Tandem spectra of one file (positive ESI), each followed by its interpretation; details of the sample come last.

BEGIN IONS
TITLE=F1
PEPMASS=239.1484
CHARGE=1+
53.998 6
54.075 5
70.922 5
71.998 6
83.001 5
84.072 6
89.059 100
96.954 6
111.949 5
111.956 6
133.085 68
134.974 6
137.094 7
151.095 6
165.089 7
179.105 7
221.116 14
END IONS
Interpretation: Tentatively pentaethylene glycol, OCCOCCOCCOCCOCCO (C10H22O6, [M+H]+). Confidence 0.54. RT = 0.2 min.
Annotated peaks: 151.095 C6H15O4+ loss of C4H8O2 | 137.094 C9H13O+ loss of CH10O5 | 133.085 C6H13O3+ loss of C4H10O3 | 89.059 C4H9O2+ loss of C6H14O4
Candidates for C10H22O6 [M+H]+, with the chance of each: pentaethylene glycol, OCCOCCOCCOCCOCCO, p=54% | something else, p=46%

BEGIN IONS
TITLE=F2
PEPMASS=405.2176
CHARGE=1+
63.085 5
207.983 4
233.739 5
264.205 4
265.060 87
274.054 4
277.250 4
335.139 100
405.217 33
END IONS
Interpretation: Likely formula C23H33O4P ([M+H]+, ion C23H34O4P+). Class: Organic phosphoric acids and derivatives. Confidence 0.84. RT = 0.5 min.
Annotated peaks: 405.217 C23H34O4P+ precursor | 335.139 C18H24O4P+ loss of C5H10 | 265.060 C13H14O4P+ loss of C10H20
Candidates for C23H33O4P [M+H]+, with the chance of each: CCC(C)(C)c1ccc(OP(=O)(OC)Oc2ccc(C(C)(C)CC)cc2)cc1 (in silico), p=17% | something else, p=83%

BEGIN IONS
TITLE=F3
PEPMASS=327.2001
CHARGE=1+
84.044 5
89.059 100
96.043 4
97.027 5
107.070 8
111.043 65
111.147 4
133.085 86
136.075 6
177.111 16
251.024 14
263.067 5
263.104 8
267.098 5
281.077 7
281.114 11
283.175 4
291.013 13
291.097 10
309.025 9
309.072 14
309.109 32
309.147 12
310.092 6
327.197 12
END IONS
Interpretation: [M+H]+ of C14H30O8, probably heptaethylene glycol, OCCOCCOCCOCCOCCOCCOCCO. Class: Organooxygen compounds. Confidence 0.74. RT = 0.8 min.
Annotated peaks: 327.197 C14H31O8+ precursor | 177.111 C8H17O4+ (piece *CCOCCOCCOCCO) | 133.085 C6H13O3+ (piece *CCOCCOCCO) | 111.043 C6H7O2+ | 107.070 C4H11O3+ (piece *OCCOCCO) | 97.027 C5H5O2+ | 89.059 C4H9O2+ (piece *CCOCCO)
Candidates for C14H30O8 [M+H]+, with the chance of each: heptaethylene glycol, OCCOCCOCCOCCOCCOCCOCCO, p=74% | something else, p=26%

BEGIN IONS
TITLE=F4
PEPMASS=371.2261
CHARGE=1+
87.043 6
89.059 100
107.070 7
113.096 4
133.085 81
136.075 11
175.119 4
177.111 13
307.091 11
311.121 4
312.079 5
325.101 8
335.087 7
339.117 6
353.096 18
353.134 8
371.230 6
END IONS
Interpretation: Tentatively Octaethylene glycol, OCCOCCOCCOCCOCCOCCOCCOCCO (C16H34O9, [M+H]+). This scan alone may not settle the call. Confidence 0.70. RT = 0.8 min.
Annotated peaks: 177.111 C8H17O4+ loss of C8H18O5 | 133.085 C6H13O3+ | 113.096 C7H13O+ | 107.070 C4H11O3+ | 89.059 C4H9O2+ | 87.043 C4H7O2+
Candidates for C16H34O9 [M+H]+, with the chance of each: Octaethylene glycol, OCCOCCOCCOCCOCCOCCOCCOCCO, p=70% | something else, p=30%

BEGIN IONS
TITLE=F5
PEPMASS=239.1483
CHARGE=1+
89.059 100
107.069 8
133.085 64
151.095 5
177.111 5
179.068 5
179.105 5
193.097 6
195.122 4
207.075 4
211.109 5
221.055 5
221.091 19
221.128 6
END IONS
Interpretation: Likely formula C10H22O6 ([M+H]+, ion C10H23O6+). This scan alone may not settle the call. Confidence 0.91. RT = 1.1 min.
Annotated peaks: 195.122 C8H19O5+ loss of C2H4O | 177.111 C8H17O4+ loss of C2H6O2 | 151.095 C6H15O4+ loss of C4H8O2 | 133.085 C6H13O3+ loss of C4H10O3 | 107.069 C4H11O3+ loss of C6H12O3 | 89.059 C4H9O2+ loss of C6H14O4
Candidates for C10H22O6 [M+H]+, with the chance of each: pentaethylene glycol, OCCOCCOCCOCCOCCO, p=38% | something else, p=62%

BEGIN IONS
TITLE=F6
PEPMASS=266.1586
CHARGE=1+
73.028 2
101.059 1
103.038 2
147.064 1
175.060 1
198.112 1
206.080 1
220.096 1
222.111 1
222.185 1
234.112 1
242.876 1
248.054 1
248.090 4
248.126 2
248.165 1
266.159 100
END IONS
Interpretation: Low-mass fragments fit 147.064 C6H11O4+, 103.038 C4H7O3+, 101.059 C5H9O2+, 73.028 C3H5O2+. RT = 0.7 min

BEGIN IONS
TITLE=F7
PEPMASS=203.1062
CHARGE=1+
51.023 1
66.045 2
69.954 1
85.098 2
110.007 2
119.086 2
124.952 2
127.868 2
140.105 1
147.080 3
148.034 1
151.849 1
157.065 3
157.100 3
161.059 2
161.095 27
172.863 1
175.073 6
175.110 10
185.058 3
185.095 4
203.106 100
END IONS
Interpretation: Likely formula C13H14O2 ([M+H]+, ion C13H15O2+). This scan alone may not settle the call. Confidence 0.88. RT = 0.4 min.
Annotated peaks: 203.106 C13H15O2+ precursor | 185.095 C13H13O+ loss of H2O | 175.110 C12H15O+ loss of CO | 161.095 C11H13O+ loss of C2H2O | 161.059 C10H9O2+ loss of C3H6 | 157.100 C12H13+ loss of CH2O2 | 157.065 C11H9O+ loss of C2H6O | 147.080 C10H11O+ loss of C3H4O | 119.086 C9H11+ loss of C4H4O2 | 51.023 C4H3+ loss of C9H12O2
Candidates for C13H14O2 [M+H]+, with the chance of each: octadecanoyl-[ACP], C=C(C)C1Cc2cc(C(C)=O)ccc2O1, p=24% | CC(C)=C1C2C=CC1C1C(O)=CC(=O)C21, p=4% | CC(=O)c1ccc2c(c1)C=CC(C)(C)O2, p=3% | something else, p=69%

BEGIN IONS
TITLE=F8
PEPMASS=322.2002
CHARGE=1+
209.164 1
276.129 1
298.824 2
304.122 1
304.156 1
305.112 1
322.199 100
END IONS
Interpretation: Best ion formula, uncertain: C18H28NO4+. The call may need more than this one scan. RT = 0.7 min

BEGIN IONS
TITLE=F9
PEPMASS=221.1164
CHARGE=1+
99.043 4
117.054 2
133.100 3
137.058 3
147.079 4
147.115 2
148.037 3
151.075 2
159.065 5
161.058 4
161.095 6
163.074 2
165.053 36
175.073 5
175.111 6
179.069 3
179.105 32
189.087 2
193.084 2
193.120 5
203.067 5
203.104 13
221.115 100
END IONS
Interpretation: Likely formula C13H16O3 ([M+H]+, ion C13H17O3+). Confidence 0.78. RT = 0.8 min.
Annotated peaks: 221.115 C13H17O3+ precursor | 203.104 C13H15O2+ loss of H2O | 193.084 C11H13O3+ loss of C2H4 | 179.105 C11H15O2+ loss of C2H2O | 179.069 C10H11O3+ loss of C3H6 | 175.111 C12H15O+ loss of CH2O2 | 165.053 C9H9O3+ loss of C4H8 | 163.074 C10H11O2+ loss of C3H6O | 161.095 C11H13O+ loss of C2H4O2 | 161.058 C10H9O2+ loss of C3H8O | 151.075 C9H11O2+ loss of C4H6O | 147.115 C11H15+ loss of C2H2O3 | 147.079 C10H11O+ loss of C3H6O2 | 137.058 C8H9O2+ loss of C5H8O | 133.100 C10H13+ loss of C3H4O3 | 117.054 C5H9O3+ loss of C8H8 | 99.043 C5H7O2+ loss of C8H10O

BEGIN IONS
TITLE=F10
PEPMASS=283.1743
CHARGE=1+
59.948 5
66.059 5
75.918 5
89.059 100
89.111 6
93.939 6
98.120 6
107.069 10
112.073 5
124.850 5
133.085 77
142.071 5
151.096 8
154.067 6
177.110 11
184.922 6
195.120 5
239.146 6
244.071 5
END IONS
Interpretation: Likely Hexaethylene glycol, OCCOCCOCCOCCOCCOCCO or a close isomer (C12H26O7, [M+H]+). Class: Organooxygen compounds. Confidence 0.79. RT = 0.1 min.
Annotated peaks: 177.110 C8H17O4+ loss of C4H10O3 | 151.096 C6H15O4+ loss of C6H12O3 | 133.085 C6H13O3+ loss of C6H14O4 | 107.069 C4H11O3+ loss of C8H16O4 | 89.059 C4H9O2+ loss of C8H18O5
Candidates for C12H26O7 [M+H]+, with the chance of each: Hexaethylene glycol, OCCOCCOCCOCCOCCOCCO, p=43% | something else, p=57%

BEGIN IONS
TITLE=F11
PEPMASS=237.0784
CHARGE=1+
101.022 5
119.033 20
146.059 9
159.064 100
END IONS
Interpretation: Candidate ion formulas, none certain: C9H17O5S+ (79% of fragment height). Top candidate: [M+H]+ of C9H16O5S. Under C9H17O5S+: main product ions: 159.064 C7H11O4+, 119.033 C4H7O4+, 101.022 C4H5O3+. RT = 0.9 min

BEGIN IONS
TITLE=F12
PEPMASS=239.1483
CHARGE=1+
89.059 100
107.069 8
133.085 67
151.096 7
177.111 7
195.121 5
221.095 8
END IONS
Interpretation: Candidate ion formulas, none certain: C10H23O6+ (59% of fragment height). Top candidate: [M+H]+ of C10H22O6. Under C10H23O6+: assigned ions: 195.121 C8H19O5+, 177.111 C8H17O4+, 151.096 C6H15O4+, 133.085 C6H13O3+, 107.069 C4H11O3+, 89.059 C4H9O2+. RT = 0.7 min

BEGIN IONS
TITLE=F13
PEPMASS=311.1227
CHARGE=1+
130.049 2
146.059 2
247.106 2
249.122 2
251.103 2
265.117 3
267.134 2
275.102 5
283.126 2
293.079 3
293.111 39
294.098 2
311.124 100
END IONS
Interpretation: Candidate ion formulas, none certain: C14H19N2O6+ (49% of fragment height). Top candidate: [M+H]+ of C14H18N2O6. Under C14H19N2O6+: assigned ions: 293.111 C14H17N2O5+, 283.126 C13H19N2O5+, 275.102 C14H15N2O4+, 265.117 C13H17N2O4+, 249.122 C13H17N2O3+, 247.106 C13H15N2O3+, 146.059 C9H8NO+, 130.049 C5H8NO3+. Neutral losses: H2O to 293.111, 2 H2O to 275.102. RT = 1.0 min

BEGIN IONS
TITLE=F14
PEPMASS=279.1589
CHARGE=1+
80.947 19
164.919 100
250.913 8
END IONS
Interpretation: Ion formula C16H23O4+; adduct and structure open. This scan alone may not settle the call. RT = 0.6 min

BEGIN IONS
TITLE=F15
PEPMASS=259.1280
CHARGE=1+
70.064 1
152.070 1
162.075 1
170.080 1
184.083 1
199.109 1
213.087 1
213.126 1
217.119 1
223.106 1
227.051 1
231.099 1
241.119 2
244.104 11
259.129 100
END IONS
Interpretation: Likely formula C11H18N2O5 ([M+H]+, ion C11H19N2O5+). This scan alone may not settle the call. Confidence 0.93. RT = 0.9 min.
Annotated peaks: 259.129 C11H19N2O5+ precursor | 244.104 C10H16N2O5+• | 223.106 C11H15N2O3+ loss of 2 H2O | 170.080 C8H12NO3+ loss of C3H7NO2 | 162.075 C6H12NO4+ loss of C5H7NO | 152.070 C8H10NO2+ loss of C3H9NO3 | 70.064 C4H8N+ loss of C7H11NO5
Candidates for C11H18N2O5 [M+H]+, with the chance of each: aplysiapalythine C, CN=C1CC(O)(CO)CC(NCC(=O)O)=C1OC, p=26% | COC1=C(NC=C(O)CO)CC(O)(CO)CC1=N (in silico), p=6% | something else, p=68%

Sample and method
Source given for the study: environmental samples
Mass spectrometer: LTQ Orbitrap Elite
Sample: material: seawater or river water, PPL solid-phase extract
Data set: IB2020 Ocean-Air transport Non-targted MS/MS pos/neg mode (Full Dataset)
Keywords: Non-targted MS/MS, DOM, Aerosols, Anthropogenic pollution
